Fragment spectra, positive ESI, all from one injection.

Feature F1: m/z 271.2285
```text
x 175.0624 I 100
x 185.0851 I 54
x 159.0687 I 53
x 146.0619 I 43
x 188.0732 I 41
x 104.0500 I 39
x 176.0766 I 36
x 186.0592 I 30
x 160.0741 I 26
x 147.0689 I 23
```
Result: No confident match or formula. RT 7.0 min.

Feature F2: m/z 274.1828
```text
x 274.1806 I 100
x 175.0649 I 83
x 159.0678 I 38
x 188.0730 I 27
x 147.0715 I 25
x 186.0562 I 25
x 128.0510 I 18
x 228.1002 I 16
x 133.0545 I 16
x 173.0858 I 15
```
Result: Ion formula probably C17H24NO2+. This scan alone may not settle the call. Much of the strong signal is not assigned to this ion. RT 8.3 min.

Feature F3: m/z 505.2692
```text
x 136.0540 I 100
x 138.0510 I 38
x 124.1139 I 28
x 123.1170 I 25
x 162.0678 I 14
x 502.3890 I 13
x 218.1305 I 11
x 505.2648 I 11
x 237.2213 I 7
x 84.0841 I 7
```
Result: Low-mass fragments fit 123.1170 C9H15+. RT 8.4 min.

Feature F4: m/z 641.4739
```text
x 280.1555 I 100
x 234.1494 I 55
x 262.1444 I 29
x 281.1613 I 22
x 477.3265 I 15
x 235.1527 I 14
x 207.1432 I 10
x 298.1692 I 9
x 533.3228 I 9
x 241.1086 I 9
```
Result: Formula candidates: C35H65N2O8+ (score 0.17, explains 73%). RT 9.6 min.

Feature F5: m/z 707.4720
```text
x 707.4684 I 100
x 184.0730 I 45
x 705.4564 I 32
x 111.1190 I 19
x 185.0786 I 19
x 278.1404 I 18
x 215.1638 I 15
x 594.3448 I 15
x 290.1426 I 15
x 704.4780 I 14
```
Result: No confident match or formula. RT 10.5 min.

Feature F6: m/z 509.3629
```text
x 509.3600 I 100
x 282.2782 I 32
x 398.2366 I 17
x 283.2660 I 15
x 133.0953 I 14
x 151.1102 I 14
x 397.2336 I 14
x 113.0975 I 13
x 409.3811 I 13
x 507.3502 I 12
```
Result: Low-mass fragments fit 113.0975 C7H13O+. RT 10.5 min.

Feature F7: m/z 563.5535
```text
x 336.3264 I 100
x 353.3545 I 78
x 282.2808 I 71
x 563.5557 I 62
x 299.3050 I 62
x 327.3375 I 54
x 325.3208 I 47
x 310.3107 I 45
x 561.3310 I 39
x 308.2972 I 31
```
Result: Possibly a dimer of the ion at 282.2808. Formula candidates: C36H71N2O2+ (score 0.20, explains 65%). RT 12.0 min.

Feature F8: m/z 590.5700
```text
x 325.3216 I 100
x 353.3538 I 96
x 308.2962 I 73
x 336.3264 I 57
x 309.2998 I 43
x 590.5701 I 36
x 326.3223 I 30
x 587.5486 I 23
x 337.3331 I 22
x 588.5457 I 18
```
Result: Tentatively Ethylene dioleamide, CCCCCCCCC=CCCCCCCCC(=O)NCCNC(=O)CCCCCCCC=CCCCCCCCC or a related isomer (C38H72N2O2, [M+H]+). The selected precursor is its M+1 isotope peak. (p = 0.66). RT 12.1 min.

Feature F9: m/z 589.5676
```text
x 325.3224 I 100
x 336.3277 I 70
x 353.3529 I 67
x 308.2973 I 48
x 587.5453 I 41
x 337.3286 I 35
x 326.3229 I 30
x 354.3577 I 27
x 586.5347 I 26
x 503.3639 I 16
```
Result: Tentatively Ethylene dioleamide, CCCCCCCCC=CCCCCCCCC(=O)NCCNC(=O)CCCCCCCC=CCCCCCCCC or a related isomer (C38H72N2O2, [M+H]+). (p = 0.58). RT 12.1 min.
Peak formulas, by exact mass: 353.3529 C22H45N2O+; 336.3277 C22H42NO+; 325.3224 C20H41N2O+; 308.2973 C20H38NO+
Structure candidates for C38H72N2O2 [M+H]+, most likely first: Ethylene dioleamide, CCCCCCCCC=CCCCCCCCC(=O)NCCNC(=O)CCCCCCCC=CCCCCCCCC (0.14); none of these (0.86)

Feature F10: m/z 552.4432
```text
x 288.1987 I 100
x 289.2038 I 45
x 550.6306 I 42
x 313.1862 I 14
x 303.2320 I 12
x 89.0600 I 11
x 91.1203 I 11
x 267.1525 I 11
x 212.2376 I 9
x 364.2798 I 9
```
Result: Low-mass fragments fit 89.0600 C4H9O2+. RT 12.8 min.

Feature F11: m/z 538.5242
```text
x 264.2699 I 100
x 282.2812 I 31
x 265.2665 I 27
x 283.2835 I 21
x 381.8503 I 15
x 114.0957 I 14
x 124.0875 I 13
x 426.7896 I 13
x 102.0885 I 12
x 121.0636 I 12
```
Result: Ion formula probably C34H68NO3+. This scan alone may not settle the call. RT 13.1 min.

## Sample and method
Source given for the study: Homo sapiens
Mass spectrometer: maXis
Preparation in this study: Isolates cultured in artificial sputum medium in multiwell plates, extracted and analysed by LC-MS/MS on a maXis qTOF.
Material: culture
Medium: artificial sputum medium
Project: CF Strains ASM Media
